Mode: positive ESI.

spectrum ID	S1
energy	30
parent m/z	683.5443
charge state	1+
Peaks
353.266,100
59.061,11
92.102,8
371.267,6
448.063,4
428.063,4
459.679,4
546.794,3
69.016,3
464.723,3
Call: Tentative composition C38H76NaO8+. Estimated probability 0.89. Retention 1.9 min.
Peak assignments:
- 353.266 = C19H38NaO4+

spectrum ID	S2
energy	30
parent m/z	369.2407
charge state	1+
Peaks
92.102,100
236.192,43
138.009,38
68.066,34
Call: Ion formula C19H38KO4+; adduct and structure open. This ion alone may not settle the call. Much of the strong signal is not assigned to this ion. Retention 1.9 min.

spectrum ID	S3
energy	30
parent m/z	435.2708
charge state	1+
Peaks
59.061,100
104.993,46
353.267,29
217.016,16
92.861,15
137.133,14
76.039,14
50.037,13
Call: Small ions: 137.133 C10H17+, 76.039 C2H6NO2+, 59.061 C2H7N2+. Formula candidates: C20H39N2O8+ 0.40. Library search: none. Retention 1.9 min.

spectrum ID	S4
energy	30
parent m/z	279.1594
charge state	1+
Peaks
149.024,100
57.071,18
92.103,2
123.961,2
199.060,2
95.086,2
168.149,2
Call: Likely formula C16H22O4 ([M+H]+, ion C16H23O4+). Likely class: Benzene and substituted derivatives. Estimated probability 0.98. Retention 1.9 min.
Chance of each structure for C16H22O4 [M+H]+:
- 30% Dibutyl phthalate, CCCCOC(=O)c1ccccc1C(=O)OCCCC
- 8% Diisobutyl phthalate, CC(C)COC(=O)c1ccccc1C(=O)OCC(C)C
- 62% other
Peak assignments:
- 149.024 = C8H5O3+
- 57.071 = C4H9+

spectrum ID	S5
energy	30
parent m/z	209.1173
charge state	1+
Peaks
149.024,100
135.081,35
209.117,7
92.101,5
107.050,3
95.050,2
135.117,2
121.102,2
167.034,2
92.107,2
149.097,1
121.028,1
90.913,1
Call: Ion formula C12H17O3+; adduct and structure open. May be an in-source fragment. Much of the strong signal is not assigned to this ion. The spectrum may be mixed. Retention 1.9 min.

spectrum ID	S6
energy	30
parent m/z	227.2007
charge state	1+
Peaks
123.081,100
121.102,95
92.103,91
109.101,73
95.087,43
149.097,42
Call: Likely formula C14H26O2 ([M+H]+, ion C14H27O2+). Estimated probability 0.81. The spectrum may be mixed. Retention 2.0 min.
Chance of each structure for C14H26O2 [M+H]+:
- 10% 9E-Dodecenyl acetate, CCC=CCCCCCCCCOC(C)=O
- 90% other
Peak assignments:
- 123.081 = C8H11O+
- 121.102 = C9H13+
- 109.101 = C8H13+
- 95.087 = C7H11+

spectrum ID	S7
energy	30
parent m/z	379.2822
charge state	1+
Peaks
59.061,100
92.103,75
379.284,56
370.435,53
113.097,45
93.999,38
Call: Tentative composition C23H39O4+. A better scan would help confirm this. Much of the strong signal is not assigned to this ion. Retention 2.0 min.

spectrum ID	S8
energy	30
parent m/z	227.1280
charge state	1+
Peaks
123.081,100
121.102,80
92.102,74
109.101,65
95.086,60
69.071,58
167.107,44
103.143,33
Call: Likely formula C12H18O4 ([M+H]+, ion C12H19O4+). A better scan would help confirm this. Estimated probability 0.87. The spectrum may be mixed. Retention 2.0 min.
Chance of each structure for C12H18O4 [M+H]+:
- 19% bis(prop-2-enyl) hexanedioate, C=CCOC(=O)CCCCC(=O)OCC=C
- 4% bis(prop-2-enyl) 2-propylpropanedioate, C=CCOC(=O)C(CCC)C(=O)OCC=C
- 77% other
Peak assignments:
- 167.107 = C10H15O2+
- 123.081 = C8H11O+
- 121.102 = C9H13+
- 109.101 = C8H13+
- 95.086 = C7H11+
- 69.071 = C5H9+

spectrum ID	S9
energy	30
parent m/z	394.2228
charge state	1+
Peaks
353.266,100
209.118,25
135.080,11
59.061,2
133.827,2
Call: Ion formula C21H32NO6+; adduct and structure open. Much of the strong signal is not assigned to this ion. Retention 2.1 min.

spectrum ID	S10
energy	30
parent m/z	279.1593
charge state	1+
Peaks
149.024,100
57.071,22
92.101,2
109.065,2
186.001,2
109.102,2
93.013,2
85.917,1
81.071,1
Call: Likely formula C16H22O4 ([M+H]+, ion C16H23O4+). Estimated probability 0.98. Retention 2.1 min.
Chance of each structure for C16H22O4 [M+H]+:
- 30% Dibutyl phthalate, CCCCOC(=O)c1ccccc1C(=O)OCCCC
- 8% Diisobutyl phthalate, CC(C)COC(=O)c1ccccc1C(=O)OCC(C)C
- 62% other
Peak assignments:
- 149.024 = C8H5O3+
- 57.071 = C4H9+

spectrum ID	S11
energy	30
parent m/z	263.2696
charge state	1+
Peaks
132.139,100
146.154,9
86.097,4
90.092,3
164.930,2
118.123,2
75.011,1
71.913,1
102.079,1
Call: The ion at 132.139 would be the monomer if this is a proton-bound dimer. Small ions: 146.154 C8H20NO+, 132.139 C7H18NO+. No formula scored well. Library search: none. Retention 2.1 min.

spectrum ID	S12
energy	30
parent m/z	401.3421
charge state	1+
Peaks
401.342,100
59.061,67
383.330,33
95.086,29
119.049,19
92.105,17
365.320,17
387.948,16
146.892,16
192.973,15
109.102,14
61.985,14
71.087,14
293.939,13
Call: Tentative composition C27H45O2+. Retention 2.2 min.

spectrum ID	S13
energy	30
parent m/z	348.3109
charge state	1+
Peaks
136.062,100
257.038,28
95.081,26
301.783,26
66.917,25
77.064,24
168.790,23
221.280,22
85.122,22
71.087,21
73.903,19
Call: Tentative composition C19H42NO4+. A better scan would help confirm this. Much of the strong signal is not assigned to this ion. Retention 2.2 min.

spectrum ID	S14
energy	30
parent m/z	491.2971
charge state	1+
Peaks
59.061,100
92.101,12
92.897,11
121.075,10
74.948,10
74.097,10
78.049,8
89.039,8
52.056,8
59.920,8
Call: Small ions: 89.039 C7H5+, 74.097 C4H12N+, 59.061 C2H7N2+. Formula candidates: C23H43N2O9+ 0.10. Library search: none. The spectrum may be mixed. Retention 2.2 min.

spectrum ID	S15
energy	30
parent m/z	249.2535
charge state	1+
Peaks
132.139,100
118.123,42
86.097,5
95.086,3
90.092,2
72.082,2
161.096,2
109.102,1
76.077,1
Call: Small ions: 132.139 C7H18NO+, 118.123 C6H16NO+. No formula scored well. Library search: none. Retention 2.2 min.

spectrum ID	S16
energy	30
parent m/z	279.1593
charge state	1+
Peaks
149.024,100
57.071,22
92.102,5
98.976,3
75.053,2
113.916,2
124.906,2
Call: Tentatively MEHP, CCCCC(CC)COC(=O)c1ccccc1C(=O)O (C16H22O4, [M+H]+). Estimated probability 0.53. Retention 2.2 min.
Chance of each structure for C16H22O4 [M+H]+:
- 53% MEHP, CCCCC(CC)COC(=O)c1ccccc1C(=O)O
- 8% Dibutyl phthalate, CCCCOC(=O)c1ccccc1C(=O)OCCCC
- 6% Octyl hydrogen phthalate, CCCCCCCCOC(=O)c1ccccc1C(=O)O
- 4% Diisobutyl phthalate, CC(C)COC(=O)c1ccccc1C(=O)OCC(C)C
- 29% other
Peak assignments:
- 149.024 = C8H5O3+
- 57.071 = C4H9+

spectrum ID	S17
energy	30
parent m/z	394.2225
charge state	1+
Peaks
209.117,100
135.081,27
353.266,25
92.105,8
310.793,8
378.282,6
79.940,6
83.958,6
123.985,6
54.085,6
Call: [M+NH4]+ of C21H28O6, probably Bisphenol A bis(2,3-dihydroxypropyl) ether, CC(C)(c1ccc(OCC(O)CO)cc1)c1ccc(OCC(O)CO)cc1. A better scan would help confirm this. Estimated probability 0.87. Retention 2.2 min.
Chance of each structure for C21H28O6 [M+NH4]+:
- 87% Bisphenol A bis(2,3-dihydroxypropyl) ether, CC(C)(c1ccc(OCC(O)CO)cc1)c1ccc(OCC(O)CO)cc1
- 13% other
Peak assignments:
- 209.117 = C12H17O3+ from *C(C)(C)c1ccc(OCC(O)CO)cc1
- 135.081 = C9H11O+

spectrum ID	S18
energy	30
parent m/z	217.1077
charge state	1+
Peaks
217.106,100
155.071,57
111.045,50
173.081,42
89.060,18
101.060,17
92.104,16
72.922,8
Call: Small ions: 101.060 C5H9O2+, 89.060 C4H9O2+. No formula scored well. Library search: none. Retention 2.2 min.

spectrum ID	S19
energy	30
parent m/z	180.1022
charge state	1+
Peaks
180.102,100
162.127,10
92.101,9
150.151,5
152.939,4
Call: Tentative composition C10H14NO2+. Retention 2.3 min.

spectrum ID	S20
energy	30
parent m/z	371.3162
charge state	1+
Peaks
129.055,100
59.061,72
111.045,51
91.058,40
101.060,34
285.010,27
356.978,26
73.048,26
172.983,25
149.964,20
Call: Tentative composition C22H43O4+. Much of the strong signal is not assigned to this ion. The spectrum may be mixed. Retention 2.3 min.

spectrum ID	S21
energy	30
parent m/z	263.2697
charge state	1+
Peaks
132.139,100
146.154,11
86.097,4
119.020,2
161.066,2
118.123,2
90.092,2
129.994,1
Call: The ion at 132.139 would be the monomer if this is a proton-bound dimer. Small ions: 146.154 C8H20NO+, 132.139 C7H18NO+. No formula scored well. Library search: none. Retention 2.3 min.

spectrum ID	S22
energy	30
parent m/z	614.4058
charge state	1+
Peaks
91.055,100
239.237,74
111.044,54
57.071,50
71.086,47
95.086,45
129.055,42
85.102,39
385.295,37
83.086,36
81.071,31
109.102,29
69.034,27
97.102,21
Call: Likely formula C36H52O7 ([M+NH4]+, ion C36H56NO7+). Estimated probability 0.81. Retention 2.3 min.
Chance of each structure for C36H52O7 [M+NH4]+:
- 14% CCCCCCCCCCCCCCCC(=O)OCC(O)C1OC(c2ccccc2)OC2COC(c3ccccc3)OC21
- 4% CCCCCCCCCCCCCCCC(=O)OC1COC(c2ccccc2)OC1C1OC(c2ccccc2)OCC1O (in silico)
- 82% other
Peak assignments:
- 129.055 = C6H9O3+
- 111.044 = C6H7O2+
- 109.102 = C8H13+
- 97.102 = C7H13+
- 95.086 = C7H11+
- 91.055 = C7H7+
- 85.102 = C6H13+
- 83.086 = C6H11+
- 81.071 = C6H9+
- 71.086 = C5H11+
- 69.034 = C4H5O+
- 57.071 = C4H9+

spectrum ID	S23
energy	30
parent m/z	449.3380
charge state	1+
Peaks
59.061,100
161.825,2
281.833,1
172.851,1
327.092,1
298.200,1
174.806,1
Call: Small ions: 59.061 C2H7N2+. Formula candidates: C26H45N2O4+ 0.70. The first would be C26H44N2O4 as [M+H]+. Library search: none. Retention 2.3 min.

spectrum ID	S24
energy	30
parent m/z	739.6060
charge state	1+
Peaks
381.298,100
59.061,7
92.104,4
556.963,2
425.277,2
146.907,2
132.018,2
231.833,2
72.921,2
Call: Tentative composition C42H84NaO8+. Estimated probability 0.84. Retention 2.3 min.
Peak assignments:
- 381.298 = C21H42NaO4+

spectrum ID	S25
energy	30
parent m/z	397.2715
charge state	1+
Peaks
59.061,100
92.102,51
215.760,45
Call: Ion formula C21H42KO4+; adduct and structure open. This ion alone may not settle the call. Much of the strong signal is not assigned to this ion. Retention 2.3 min.

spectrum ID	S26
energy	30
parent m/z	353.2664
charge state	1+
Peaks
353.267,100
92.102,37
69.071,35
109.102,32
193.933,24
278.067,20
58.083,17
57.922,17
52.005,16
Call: Ion formula C19H38NaO4+; adduct and structure open. This ion alone may not settle the call. Retention 2.3 min.

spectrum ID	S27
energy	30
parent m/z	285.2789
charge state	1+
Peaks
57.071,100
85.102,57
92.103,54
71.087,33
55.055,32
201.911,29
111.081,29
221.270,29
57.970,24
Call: Likely formula C18H36O2 ([M+H]+, ion C18H37O2+). Estimated probability 0.73. Retention 2.3 min.
Peak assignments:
- 111.081 = C7H11O+
- 85.102 = C6H13+
- 71.087 = C5H11+
- 57.071 = C4H9+
- 55.055 = C4H7+

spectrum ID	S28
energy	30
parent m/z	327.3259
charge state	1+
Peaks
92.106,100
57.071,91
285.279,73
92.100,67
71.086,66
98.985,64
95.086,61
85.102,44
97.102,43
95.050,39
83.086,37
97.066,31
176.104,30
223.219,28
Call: Likely formula C21H42O2 ([M+H]+, ion C21H43O2+). Retention 2.3 min.

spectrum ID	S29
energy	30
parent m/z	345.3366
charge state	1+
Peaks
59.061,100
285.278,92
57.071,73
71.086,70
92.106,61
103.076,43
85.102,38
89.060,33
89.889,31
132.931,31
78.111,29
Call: Tentative composition C21H45O3+. A better scan would help confirm this. The spectrum may be mixed. Retention 2.4 min.

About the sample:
Organism or sample type: Homo sapiens
MS platform: Thermo Q Exactive Orbitrap
Material: melanoma cells
Strain: A375
Extract: methanol
Method: positive ion mode, C18 reversed phase
This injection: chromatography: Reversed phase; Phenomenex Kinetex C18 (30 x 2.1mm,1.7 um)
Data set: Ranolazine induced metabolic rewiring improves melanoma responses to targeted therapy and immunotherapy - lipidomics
